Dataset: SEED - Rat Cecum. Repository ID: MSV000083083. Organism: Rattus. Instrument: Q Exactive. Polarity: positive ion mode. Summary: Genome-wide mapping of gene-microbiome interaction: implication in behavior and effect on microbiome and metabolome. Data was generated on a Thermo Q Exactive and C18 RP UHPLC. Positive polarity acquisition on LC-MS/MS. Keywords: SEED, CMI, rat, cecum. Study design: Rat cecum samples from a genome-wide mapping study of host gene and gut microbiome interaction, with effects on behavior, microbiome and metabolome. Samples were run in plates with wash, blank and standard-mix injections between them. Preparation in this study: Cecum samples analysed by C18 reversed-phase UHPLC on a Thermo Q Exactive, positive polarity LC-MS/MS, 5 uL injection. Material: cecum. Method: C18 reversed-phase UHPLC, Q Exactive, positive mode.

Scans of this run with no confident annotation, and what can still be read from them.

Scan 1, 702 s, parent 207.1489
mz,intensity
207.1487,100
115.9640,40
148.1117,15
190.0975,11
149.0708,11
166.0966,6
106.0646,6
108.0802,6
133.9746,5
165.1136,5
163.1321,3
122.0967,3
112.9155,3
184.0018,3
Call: Tentative composition C12H19N2O+. A better scan would help confirm this.

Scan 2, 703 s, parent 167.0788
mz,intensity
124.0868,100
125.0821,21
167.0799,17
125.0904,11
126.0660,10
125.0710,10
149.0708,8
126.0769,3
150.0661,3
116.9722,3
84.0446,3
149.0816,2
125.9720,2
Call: Small ions: 126.0660 C5H8N3O+, 125.0821 C5H9N4+, 125.0710 C6H9N2O+.

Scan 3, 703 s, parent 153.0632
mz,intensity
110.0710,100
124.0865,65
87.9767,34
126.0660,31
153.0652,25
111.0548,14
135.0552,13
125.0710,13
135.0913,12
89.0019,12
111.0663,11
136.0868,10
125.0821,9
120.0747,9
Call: Small ions: 111.0663 C4H7N4+, 111.0548 C5H7N2O+.

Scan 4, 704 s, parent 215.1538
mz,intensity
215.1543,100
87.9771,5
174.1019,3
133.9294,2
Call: Tentative composition C14H19N2+.

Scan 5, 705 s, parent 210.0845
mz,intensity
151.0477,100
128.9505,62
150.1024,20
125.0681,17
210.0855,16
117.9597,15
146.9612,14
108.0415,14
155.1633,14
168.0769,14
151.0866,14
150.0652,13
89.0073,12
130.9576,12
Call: Tentative composition C7H13N3NaO3+.

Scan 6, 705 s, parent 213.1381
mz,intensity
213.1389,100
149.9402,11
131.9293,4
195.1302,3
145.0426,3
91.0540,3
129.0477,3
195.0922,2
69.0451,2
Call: Tentative composition C14H17N2+. Another ion of the same compound would help confirm this.

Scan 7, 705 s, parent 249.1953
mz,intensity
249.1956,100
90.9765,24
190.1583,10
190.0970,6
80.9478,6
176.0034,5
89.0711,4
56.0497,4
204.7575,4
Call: Tentative composition C15H25N2O+. A better scan would help confirm this.

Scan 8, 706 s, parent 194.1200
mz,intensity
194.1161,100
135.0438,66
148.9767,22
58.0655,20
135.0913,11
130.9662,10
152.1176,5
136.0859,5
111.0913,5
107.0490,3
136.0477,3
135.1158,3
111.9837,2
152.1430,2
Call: Small ions: 58.0655 C3H8N+.
